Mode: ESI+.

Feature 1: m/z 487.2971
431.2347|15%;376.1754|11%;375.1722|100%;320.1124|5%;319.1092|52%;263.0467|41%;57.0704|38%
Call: Tentatively CC(C)(C)c1cc2c(c(C(C)(C)C)c1)OP(=O)(O)Oc1c(cc(C(C)(C)C)cc1C(C)(C)C)C2 (C29H43O4P, [M+H]+). Likely class: Organic phosphoric acids and derivatives. RT 441 s.
Peaks: 57.0704 C4H9+ | 263.0467 C13H12O4P+ | 319.1092 C17H20O4P+ loss of C12H24 | 375.1722 C21H28O4P+ loss of C8H16 | 431.2347 C25H36O4P+ loss of C4H8
Ranked candidates for C29H43O4P [M+H]+: CC(C)(C)c1cc2c(c(C(C)(C)C)c1)OP(=O)(O)Oc1c(cc(C(C)(C)C)cc1C(C)(C)C)C2, p=0.53 | CC(C)(C)c1ccc2c(C(C)(C)C)c1Cc1c(C(C)(C)C)ccc(c1C(C)(C)C)OP(=O)(O)O2, p=0.04 | COP1(=O)Oc2c(cc(C(C)(C)C)cc2C(C)(C)C)-c2cc(C(C)(C)C)cc(C(C)(C)C)c2O1, p=0.04 | CC(C)(C)c1cc2c(c(C(C)(C)C)c1)Cc1c(cc(C(C)(C)C)cc1C(C)(C)C)OP(=O)(O)O2, p=0.04 | something else, p=0.35

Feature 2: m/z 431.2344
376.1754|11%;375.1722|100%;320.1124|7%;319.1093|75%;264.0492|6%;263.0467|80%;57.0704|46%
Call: Ion C25H36O4P+, likely [M+H]+ of C25H35O4P; structure open. Likely class: Organic phosphoric acids and derivatives. RT 444 s.
Peaks: 57.0704 C4H9+ | 263.0467 C13H12O4P+ loss of C12H24 | 319.1093 C17H20O4P+ loss of C8H16 | 375.1722 C21H28O4P+ loss of C4H8

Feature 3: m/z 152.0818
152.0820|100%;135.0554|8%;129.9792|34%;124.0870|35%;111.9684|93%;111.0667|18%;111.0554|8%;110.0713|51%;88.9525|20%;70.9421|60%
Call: Tentative composition C7H10N3O+. A better scan would help confirm this. RT 438 s.

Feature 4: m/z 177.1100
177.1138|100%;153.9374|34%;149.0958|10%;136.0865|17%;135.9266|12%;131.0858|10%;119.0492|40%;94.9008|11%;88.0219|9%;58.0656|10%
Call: Small ions: 58.0656 C3H8N+. RT 448 s.

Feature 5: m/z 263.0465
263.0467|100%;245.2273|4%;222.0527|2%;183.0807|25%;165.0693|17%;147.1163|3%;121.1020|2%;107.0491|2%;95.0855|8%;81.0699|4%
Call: Precursor loses HPO3 to 183.0807, H3PO4 to 165.0693. Tentative formulas, best first: C13H12O4P+ (score 0.83, explains 51%). The first would be C13H11O4P as [M+H]+. Under C13H12O4P+: peaks explained: 183.0807 C13H11O+, 165.0693 C13H9+, 107.0491 C7H7O+. RT 443 s.

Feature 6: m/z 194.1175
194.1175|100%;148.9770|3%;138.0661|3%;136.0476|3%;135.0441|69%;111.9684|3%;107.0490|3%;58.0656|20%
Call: Tentatively (4-carboxyphenyl)methyl-trimethylazanium, C[N+](C)(C)Cc1ccc(C(=O)O)cc1 (C11H16NO2, [M]+). RT 448 s.
Peaks: 58.0656 C3H8N+ loss of C8H8O2 | 107.0490 C7H7O+ loss of C4H9NO | 135.0441 C8H7O2+ loss of C3H9N | 194.1175 C11H16NO2+ (precursor)
Ranked candidates for C11H16NO2 [M]+: (4-carboxyphenyl)methyl-trimethylazanium, C[N+](C)(C)Cc1ccc(C(=O)O)cc1, p=0.58 | (3-carboxyphenyl)methyl-trimethylazanium, C[N+](C)(C)Cc1cccc(C(=O)O)c1, p=0.06 | something else, p=0.36

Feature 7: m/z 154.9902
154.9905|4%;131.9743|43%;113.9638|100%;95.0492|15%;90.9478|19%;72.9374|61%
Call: Likely inorganic or metal-containing ion. RT 431 s.

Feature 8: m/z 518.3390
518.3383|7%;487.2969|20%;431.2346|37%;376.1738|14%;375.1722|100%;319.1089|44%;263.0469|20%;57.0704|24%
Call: Precursor loses CH5N to 487.2969. Small ions: 57.0704 C4H9+. Tentative formulas, best first: C30H49NO4P+ (score 0.35, explains 77%). RT 442 s.

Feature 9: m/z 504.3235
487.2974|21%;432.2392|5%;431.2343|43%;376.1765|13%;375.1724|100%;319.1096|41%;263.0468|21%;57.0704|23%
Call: Tentatively CC(C)(C)c1cc2c(c(C(C)(C)C)c1)OP(=O)(O)Oc1c(cc(C(C)(C)C)cc1C(C)(C)C)C2 (C29H43O4P, [M+NH4]+). RT 441 s.
Peaks: 57.0704 C4H9+ | 263.0468 C13H12O4P+ | 319.1096 C17H20O4P+ loss of C12H27N | 375.1724 C21H28O4P+ loss of C8H19N | 431.2343 C25H36O4P+ loss of C4H11N | 487.2974 C29H44O4P+ loss of NH3
Ranked candidates for C29H43O4P [M+NH4]+: CC(C)(C)c1cc2c(c(C(C)(C)C)c1)OP(=O)(O)Oc1c(cc(C(C)(C)C)cc1C(C)(C)C)C2, p=0.62 | something else, p=0.38

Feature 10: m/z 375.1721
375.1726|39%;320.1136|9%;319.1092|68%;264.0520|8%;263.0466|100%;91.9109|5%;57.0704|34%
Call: Tentative composition C21H28O4P+. RT 444 s.
Peaks: 57.0704 C4H9+ | 263.0466 C13H12O4P+ loss of C8H16 | 319.1092 C17H20O4P+ loss of C4H8 | 375.1726 C21H28O4P+ (precursor)
Ranked candidates for C21H27O4P [M+H]+: CC(C)(C)c1ccc2c(c1)Cc1cc(C(C)(C)C)ccc1OP(=O)(O)O2, p=0.18 | CC(C)(C)c1cc(CP2(=O)Oc3ccccc3O2)cc(C(C)(C)C)c1O, p=0.03 | something else, p=0.79

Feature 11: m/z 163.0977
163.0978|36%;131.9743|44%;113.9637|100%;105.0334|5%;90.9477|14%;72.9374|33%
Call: Tentative composition C8H11N4+. A better scan would help confirm this. Much of the strong signal is not assigned to this ion. RT 433 s.

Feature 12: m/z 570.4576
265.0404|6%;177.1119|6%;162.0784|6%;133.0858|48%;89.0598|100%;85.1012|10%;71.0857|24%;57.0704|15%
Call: [M+NH4]+ of C29H60O9; a weak lead is CCCCCCCCCCCCCOCCOCCOCCOCCOCCOCCOCCOCCO or something close to it. Likely class: Organooxygen compounds. RT 447 s.
Peaks: 57.0704 C4H9+ | 71.0857 C5H11+ | 85.1012 C6H13+ | 89.0598 C4H9O2+ | 133.0858 C6H13O3+ | 177.1119 C8H17O4+
Ranked candidates for C29H60O9 [M+NH4]+: CCCCCCCCCCCCCOCCOCCOCCOCCOCCOCCOCCOCCO, p=0.55 | CC(C)CCCCCCCCCCOCCOCCOCCOCCOCCOCCOCCOCCO, p=0.05 | CCCCCCCCCCCC(C)OCCOCCOCCOCCOCCOCCOCCOCCO, p=0.04 | something else, p=0.36

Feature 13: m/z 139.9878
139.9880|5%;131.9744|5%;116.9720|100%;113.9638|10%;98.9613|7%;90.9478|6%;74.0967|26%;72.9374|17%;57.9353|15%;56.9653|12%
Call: Likely inorganic or metal-containing ion. A better scan would help confirm this. RT 434 s.

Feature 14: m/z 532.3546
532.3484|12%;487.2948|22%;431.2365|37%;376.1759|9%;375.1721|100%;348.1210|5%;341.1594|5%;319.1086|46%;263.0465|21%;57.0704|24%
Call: Tentative formulas, best first: C31H51NO4P+ (score 0.73, explains 65%). The first would be C31H50NO4P as [M+H]+. Under C31H51NO4P+: fragment formulas: 431.2365 C25H36O4P+, 375.1721 C21H28O4P+, 319.1086 C17H20O4P+, 263.0465 C13H12O4P+, 57.0704 C4H9+. RT 442 s.

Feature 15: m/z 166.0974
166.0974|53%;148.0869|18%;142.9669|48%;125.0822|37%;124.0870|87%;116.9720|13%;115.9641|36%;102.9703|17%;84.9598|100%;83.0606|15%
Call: Tentative composition C8H12N3O+. RT 445 s.

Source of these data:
Instrument: Q Exactive
Run type: blank
Project: SEED - Saliva Dataset
Accession: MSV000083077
